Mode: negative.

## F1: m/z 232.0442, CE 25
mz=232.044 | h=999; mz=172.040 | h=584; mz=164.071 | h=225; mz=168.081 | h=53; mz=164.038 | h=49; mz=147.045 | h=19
Reads as inorganic or metal-containing ion. This scan alone may not settle the call. Retention time: 57 s.

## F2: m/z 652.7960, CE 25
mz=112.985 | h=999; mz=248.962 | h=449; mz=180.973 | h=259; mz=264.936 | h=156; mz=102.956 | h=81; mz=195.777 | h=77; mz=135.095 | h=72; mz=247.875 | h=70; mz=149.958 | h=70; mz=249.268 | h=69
Reads as inorganic or metal-containing ion. Retention time: 57 s.

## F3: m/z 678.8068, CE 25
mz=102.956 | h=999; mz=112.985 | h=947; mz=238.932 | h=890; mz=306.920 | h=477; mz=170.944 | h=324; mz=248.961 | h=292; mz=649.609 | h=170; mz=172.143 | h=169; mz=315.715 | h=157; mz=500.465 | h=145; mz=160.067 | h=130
Reads as inorganic or metal-containing ion. Retention time: 57 s.

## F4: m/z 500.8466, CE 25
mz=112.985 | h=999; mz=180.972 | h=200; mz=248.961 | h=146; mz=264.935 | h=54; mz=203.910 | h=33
Reads as inorganic or metal-containing ion. Retention time: 57 s.

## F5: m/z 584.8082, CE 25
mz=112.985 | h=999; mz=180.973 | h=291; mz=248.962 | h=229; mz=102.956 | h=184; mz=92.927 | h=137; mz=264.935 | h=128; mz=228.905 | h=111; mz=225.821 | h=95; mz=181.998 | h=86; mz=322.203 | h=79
Reads as inorganic or metal-containing ion. Retention time: 58 s.

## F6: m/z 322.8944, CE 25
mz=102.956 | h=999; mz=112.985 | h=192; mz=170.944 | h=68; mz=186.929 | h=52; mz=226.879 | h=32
Reads as inorganic or metal-containing ion. Retention time: 58 s.

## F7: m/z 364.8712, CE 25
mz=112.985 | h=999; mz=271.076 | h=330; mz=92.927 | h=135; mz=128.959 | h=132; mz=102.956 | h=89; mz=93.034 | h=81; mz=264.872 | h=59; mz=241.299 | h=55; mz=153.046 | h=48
Reads as inorganic or metal-containing ion. Retention time: 58 s.

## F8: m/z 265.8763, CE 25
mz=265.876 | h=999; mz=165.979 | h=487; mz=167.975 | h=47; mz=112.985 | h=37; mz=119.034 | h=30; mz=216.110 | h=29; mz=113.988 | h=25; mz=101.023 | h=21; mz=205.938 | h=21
Reads as inorganic or metal-containing ion. Retention time: 59 s.

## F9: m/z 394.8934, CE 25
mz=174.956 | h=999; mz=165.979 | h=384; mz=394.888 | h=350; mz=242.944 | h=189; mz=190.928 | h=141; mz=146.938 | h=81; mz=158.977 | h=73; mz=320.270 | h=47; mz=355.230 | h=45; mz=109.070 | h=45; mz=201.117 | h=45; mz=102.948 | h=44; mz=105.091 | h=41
Reads as inorganic or metal-containing ion. Retention time: 60 s.

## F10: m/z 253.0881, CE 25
mz=253.088 | h=999 | assignment=C16H13O3- (precursor); mz=235.078 | h=216 | assignment=C16H11O2- (loss of H2O); mz=175.040 | h=93 | assignment=C10H7O3- (loss of C6H6); mz=209.155 | h=91; mz=93.034 | h=86 | assignment=C6H5O-; mz=181.141 | h=54
Likely formula C16H14O3 ([M-H]-, ion C16H13O3-). Retention time: 60 s.
Ranked candidates for C16H14O3 [M-H]-: 0.14 Cc1ccccc1C(=O)CC(=O)c1ccccc1O | 0.04 3-[4-(dihydroxymethyl)phenyl]-1-phenylprop-2-en-1-one, O=C(C=Cc1ccc(C(O)O)cc1)c1ccccc1 | 0.82 something else

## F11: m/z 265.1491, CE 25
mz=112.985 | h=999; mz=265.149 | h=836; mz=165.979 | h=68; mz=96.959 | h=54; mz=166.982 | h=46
Tentative composition C12H25O4S-. This scan alone may not settle the call. Some main peaks are unassigned, so the spectrum may be mixed. The spectrum may be mixed. Retention time: 60 s.

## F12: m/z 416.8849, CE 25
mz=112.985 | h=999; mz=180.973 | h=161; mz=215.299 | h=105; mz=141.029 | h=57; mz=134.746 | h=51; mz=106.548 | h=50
Probably not a sample metabolite as such: salt cluster ion, C6H6O12Na3K2-. This scan alone may not settle the call. Retention time: 61 s.

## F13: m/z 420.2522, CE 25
mz=374.246 | h=999 | assignment=C21H32N3O3- (loss of CH2O2)
Tentative composition C22H34N3O5-. This scan alone may not settle the call. Retention time: 61 s.

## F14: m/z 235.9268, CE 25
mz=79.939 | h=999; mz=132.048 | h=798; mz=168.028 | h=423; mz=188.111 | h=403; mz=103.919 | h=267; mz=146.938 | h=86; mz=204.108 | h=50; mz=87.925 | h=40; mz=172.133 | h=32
Reads as inorganic or metal-containing ion. This scan alone may not settle the call. The spectrum may be mixed. Retention time: 61 s.

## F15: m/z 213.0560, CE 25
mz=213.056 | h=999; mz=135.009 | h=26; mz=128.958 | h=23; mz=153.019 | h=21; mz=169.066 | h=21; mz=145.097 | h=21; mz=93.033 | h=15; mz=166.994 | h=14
Tentative composition C13H9O3-. Retention time: 61 s.

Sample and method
Species: Homo sapiens
Mass spectrometer: ABI Sciex 6600 TripleTOF
Study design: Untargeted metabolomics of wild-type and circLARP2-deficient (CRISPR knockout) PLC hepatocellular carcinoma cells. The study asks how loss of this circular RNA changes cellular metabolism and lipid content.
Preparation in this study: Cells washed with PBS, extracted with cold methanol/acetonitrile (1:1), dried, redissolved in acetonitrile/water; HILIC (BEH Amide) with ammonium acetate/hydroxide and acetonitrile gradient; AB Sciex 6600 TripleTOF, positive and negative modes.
Genotype: circLARP2 knockout
Material: Cultured cells
Strain: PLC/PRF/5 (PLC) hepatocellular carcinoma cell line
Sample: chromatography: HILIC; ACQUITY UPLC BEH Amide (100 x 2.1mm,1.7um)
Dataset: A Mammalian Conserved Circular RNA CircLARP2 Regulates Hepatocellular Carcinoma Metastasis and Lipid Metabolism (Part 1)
